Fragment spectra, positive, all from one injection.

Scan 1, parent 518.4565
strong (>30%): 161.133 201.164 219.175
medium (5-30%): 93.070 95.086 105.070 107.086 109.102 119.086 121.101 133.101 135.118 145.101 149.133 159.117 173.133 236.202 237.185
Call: Ion formula probably C33H60NO3+. Estimated probability 0.79. Retention time: 12.8 min.
Peaks: 93.070 C7H9+; 95.086 C7H11+; 105.070 C8H9+; 107.086 C8H11+; 109.102 C8H13+; 119.086 C9H11+; 133.101 C10H13+; 135.118 C10H15+; 145.101 C11H13+; 149.133 C11H17+; 159.117 C12H15+; 161.133 C12H17+; 173.133 C13H17+; 201.164 C15H21+; 219.175 C15H23O+; 236.202 C15H26NO+; 237.185 C15H25O2+

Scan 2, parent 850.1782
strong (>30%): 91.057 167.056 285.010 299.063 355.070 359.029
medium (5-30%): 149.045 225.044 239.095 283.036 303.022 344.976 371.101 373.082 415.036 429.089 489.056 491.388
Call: Likely siloxane background ion. Estimated probability 0.95. Retention time: 12.4 min.

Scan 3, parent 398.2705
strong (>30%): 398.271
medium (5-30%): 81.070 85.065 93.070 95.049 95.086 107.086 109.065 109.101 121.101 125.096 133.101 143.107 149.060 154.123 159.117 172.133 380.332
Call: Small ions: 172.133 C9H18NO2+, 159.117 C12H15+, 154.123 C9H16NO+, 143.107 C8H15O2+, 133.101 C10H13+, 125.096 C8H13O+, 109.101 C8H13+, 109.065 C7H9O+, 107.086 C8H11+, 95.086 C7H11+, 95.049 C6H7O+, 93.070 C7H9+, 85.065 C5H9O+, 81.070 C6H9+. Retention time: 10.0 min.

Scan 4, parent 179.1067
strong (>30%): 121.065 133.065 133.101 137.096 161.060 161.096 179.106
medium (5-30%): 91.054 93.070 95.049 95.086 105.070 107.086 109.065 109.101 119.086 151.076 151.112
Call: Composition C11H15O2+; not identified further. This scan alone may not settle the call. Estimated probability 0.98. Retention time: 5.1 min.
Peaks: 91.054 C7H7+ (loss of C4H8O2); 93.070 C7H9+ (loss of C4H6O2); 95.049 C6H7O+ (loss of C5H8O); 95.086 C7H11+ (loss of C4H4O2); 105.070 C8H9+ (loss of C3H6O2); 107.086 C8H11+ (loss of C3H4O2); 109.065 C7H9O+ (loss of C4H6O); 109.101 C8H13+ (loss of C3H2O2); 119.086 C9H11+ (loss of C2H4O2); 121.065 C8H9O+ (loss of C3H6O); 133.065 C9H9O+ (loss of C2H6O); 133.101 C10H13+ (loss of CH2O2); 137.096 C9H13O+ (loss of C2H2O); 151.076 C9H11O2+ (loss of C2H4); 151.112 C10H15O+ (loss of CO); 161.096 C11H13O+ (loss of H2O); 179.106 C11H15O2+ (precursor)

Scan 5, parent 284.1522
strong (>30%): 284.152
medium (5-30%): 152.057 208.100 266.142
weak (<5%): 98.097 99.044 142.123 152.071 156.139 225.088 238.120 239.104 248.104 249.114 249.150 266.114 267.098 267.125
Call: Ion formula probably C11H26NO5S+. This scan alone may not settle the call. Estimated probability 0.87. Retention time: 0.9 min.
Peaks: 98.097 C6H12N+; 99.044 C5H7O2+; 142.123 C8H16NO+; 152.071 C8H10NO2+; 156.139 C9H18NO+; 208.100 C8H18NO3S+ (loss of C3H8O2); 266.142 C11H24NO4S+ (loss of H2O); 267.125 C11H23O5S+ (loss of NH3); 284.152 C11H26NO5S+ (precursor)

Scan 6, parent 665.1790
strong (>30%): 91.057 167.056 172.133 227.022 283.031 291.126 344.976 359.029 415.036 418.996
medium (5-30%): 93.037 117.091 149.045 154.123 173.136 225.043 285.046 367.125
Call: Small ions: 172.133 C9H18NO2+, 154.123 C9H16NO+, 149.045 C5H9O5+, 117.091 C6H13O2+. Retention time: 12.3 min.

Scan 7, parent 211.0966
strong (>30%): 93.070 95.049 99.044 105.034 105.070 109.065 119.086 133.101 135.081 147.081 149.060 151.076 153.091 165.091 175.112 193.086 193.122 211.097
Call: Tentatively 2-(2-Hydroxyethoxy)ethyl benzoate, O=C(OCCOCCO)c1ccccc1 or a related isomer (C11H14O4, [M+H]+). Likely class: Benzene and substituted derivatives. Estimated probability 0.51. Retention time: 3.9 min.
Peaks: 93.070 C7H9+; 95.049 C6H7O+; 99.044 C5H7O2+; 105.034 C7H5O+; 105.070 C8H9+; 109.065 C7H9O+; 119.086 C9H11+ (loss of C2H4O4); 133.101 C10H13+ (loss of CH2O4); 135.081 C9H11O+ (loss of C2H4O3); 147.081 C10H11O+ (loss of CH2O2 + H2O); 149.060 C9H9O2+ (loss of C2H6O2); 151.076 C9H11O2+ (loss of C2H4O2); 153.091 C9H13O2+ (loss of C2H2O2); 165.091 C10H13O2+ (loss of CH2O2); 193.086 C11H13O3+ (loss of H2O); 211.097 C11H15O4+ (precursor)
Chance of each structure for C11H14O4 [M+H]+: 0.33 2-(2-Hydroxyethoxy)ethyl benzoate, O=C(OCCOCCO)c1ccccc1; 0.67 none of these

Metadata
Source given for the study: environmental samples
Mass spectrometer: Q Exactive
Study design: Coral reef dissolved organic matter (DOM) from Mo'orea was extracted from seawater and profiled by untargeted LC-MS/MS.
Method: Q Exactive LC-MS/MS, PPL extract
Setting: coral reef, Mo'orea
Material: seawater DOM (PPL extract)
Project: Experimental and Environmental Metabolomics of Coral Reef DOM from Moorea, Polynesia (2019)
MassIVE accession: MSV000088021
